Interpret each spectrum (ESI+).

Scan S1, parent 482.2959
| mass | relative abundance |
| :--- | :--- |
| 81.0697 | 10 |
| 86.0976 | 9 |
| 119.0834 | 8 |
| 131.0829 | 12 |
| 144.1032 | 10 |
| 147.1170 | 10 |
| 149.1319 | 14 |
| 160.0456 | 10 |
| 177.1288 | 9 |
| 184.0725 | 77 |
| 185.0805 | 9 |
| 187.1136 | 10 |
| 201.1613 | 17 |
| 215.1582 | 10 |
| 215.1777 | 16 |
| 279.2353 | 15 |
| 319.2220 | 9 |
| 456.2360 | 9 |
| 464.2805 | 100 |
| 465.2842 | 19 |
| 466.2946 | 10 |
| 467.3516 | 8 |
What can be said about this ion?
Low-mass fragments fit 144.1032 C7H14NO2+, 86.0976 C5H12N+. No formula scored well. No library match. Retention 6.8 min.

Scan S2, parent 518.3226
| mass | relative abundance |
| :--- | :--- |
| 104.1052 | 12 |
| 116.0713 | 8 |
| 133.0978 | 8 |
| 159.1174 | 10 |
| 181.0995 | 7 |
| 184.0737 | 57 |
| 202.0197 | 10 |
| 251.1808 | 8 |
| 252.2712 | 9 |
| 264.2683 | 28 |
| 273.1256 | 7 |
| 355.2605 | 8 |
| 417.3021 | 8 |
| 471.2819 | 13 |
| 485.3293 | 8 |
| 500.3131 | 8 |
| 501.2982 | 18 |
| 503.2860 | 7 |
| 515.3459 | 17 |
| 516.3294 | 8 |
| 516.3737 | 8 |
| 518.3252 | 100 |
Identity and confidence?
Tentative composition C26H49NO7P+. Estimated probability 0.58. Retention 6.7 min.
Fragment ions: 104.1052 C5H14NO+; 116.0713 C5H10NO2+; 159.1174 C12H15+; 251.1808 C19H23+; 252.2712 C17H34N+; 264.2683 C18H34N+; 417.3021 C26H41O4+; 471.2819 C25H44O6P+ loss of CH5NO; 500.3131 C26H47NO6P+ loss of H2O; 501.2982 C26H46O7P+ loss of NH3; 518.3252 C26H49NO7P+ precursor

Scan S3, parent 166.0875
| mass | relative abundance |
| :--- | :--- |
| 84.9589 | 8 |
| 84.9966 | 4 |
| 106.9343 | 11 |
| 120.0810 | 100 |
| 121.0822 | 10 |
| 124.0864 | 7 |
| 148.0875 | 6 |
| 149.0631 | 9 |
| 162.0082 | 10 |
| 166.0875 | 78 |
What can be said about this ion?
Mass differences fit CH2O2 to 120.0810. Low-mass fragments fit 120.0810 C8H10N+. Ranked ion formulas (unconfirmed): C9H12NO2+, score 0.70. If right, neutral C9H11NO2, [M+H]+. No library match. Retention 6.9 min.

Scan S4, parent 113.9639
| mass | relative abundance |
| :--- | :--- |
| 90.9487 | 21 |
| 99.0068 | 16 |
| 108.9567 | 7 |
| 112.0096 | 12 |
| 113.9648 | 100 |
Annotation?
Reads as inorganic or metal-containing ion. A better scan would help confirm this. Estimated probability 0.71. Retention 6.9 min.

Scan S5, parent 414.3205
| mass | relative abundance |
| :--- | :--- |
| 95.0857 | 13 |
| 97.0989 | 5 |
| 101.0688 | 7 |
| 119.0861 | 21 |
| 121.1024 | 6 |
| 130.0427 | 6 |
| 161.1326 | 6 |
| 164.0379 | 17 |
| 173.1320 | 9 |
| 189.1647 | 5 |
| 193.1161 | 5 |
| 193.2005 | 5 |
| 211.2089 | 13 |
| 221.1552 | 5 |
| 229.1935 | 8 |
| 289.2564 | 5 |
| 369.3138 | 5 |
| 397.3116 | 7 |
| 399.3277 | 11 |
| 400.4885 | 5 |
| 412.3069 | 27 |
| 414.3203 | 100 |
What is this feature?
Tentative composition C23H44NO5+. This ion alone may not settle the call. Retention 6.8 min.

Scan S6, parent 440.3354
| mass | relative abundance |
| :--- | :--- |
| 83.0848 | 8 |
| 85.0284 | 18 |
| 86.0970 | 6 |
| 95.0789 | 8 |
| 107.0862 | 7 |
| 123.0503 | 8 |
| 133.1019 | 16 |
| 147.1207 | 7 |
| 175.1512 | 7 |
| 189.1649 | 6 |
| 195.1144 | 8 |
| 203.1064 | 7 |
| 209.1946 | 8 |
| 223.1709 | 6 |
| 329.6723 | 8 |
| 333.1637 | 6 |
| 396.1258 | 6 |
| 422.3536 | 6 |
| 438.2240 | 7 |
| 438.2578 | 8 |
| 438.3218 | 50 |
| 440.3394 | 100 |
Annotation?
Tentative composition C25H46NO5+. A better scan would help confirm this. Retention 6.7 min.

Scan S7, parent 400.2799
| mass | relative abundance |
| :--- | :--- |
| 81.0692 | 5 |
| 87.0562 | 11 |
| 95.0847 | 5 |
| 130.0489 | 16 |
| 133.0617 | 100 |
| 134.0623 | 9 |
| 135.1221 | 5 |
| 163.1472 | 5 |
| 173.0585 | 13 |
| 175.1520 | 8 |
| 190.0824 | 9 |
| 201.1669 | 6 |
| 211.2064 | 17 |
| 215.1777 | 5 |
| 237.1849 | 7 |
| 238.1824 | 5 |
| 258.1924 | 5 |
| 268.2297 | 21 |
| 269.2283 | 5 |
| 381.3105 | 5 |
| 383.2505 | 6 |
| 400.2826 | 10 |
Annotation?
Tentatively CCCCCCCCCCCCCC(=O)NCC(=O)NC(CC(N)=O)C(=O)O or a related isomer (C20H37N3O5, [M+H]+). Likely class: Carboxylic acids and derivatives. Estimated probability 0.66. Retention 6.7 min.
Possible structures for C20H37N3O5 [M+H]+ (probability): CCCCCCCCCCCCCC(=O)NCC(=O)NC(CC(N)=O)C(=O)O, p=66%; none of these, p=34%
Fragment ions: 81.0692 C6H9+; 87.0562 C3H7N2O+; 95.0847 C7H11+; 130.0489 C5H8NO3+; 133.0617 C4H9N2O3+; 163.1472 C12H19+; 190.0824 C6H12N3O4+; 211.2064 C14H27O+; 237.1849 C15H25O2+; 238.1824 C14H24NO2+; 268.2297 C16H30NO2+; 383.2505 C20H35N2O5+ loss of NH3; 400.2826 C20H38N3O5+ precursor

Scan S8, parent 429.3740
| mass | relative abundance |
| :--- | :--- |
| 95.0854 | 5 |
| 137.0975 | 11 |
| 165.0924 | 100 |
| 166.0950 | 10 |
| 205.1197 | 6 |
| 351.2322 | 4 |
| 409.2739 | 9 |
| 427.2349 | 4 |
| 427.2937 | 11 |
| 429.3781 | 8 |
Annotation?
Tentative composition C29H49O2+. A better scan would help confirm this. Estimated probability 0.73. Retention 6.8 min.
Fragment ions: 95.0854 C7H11+; 137.0975 C9H13O+; 165.0924 C10H13O2+

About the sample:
Species: Mus musculus
Mass spectrometer: maXis
Study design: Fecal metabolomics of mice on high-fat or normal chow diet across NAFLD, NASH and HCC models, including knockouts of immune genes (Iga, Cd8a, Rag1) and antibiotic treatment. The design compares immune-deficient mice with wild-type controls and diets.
Run details: genotype: Cd8a knockout; treatment: high-fat diet; material: feces; time: 11 months; method: reverse phase C18, ESI positive, maXis Impact HD; strain: C57Bl/6; extract: ethanol-water (9:1); health: NASH, obesity, HCC,CD8KO, ABX; antibiotics: ampicillin, vancomycin, neomycin, metronidazole
Title: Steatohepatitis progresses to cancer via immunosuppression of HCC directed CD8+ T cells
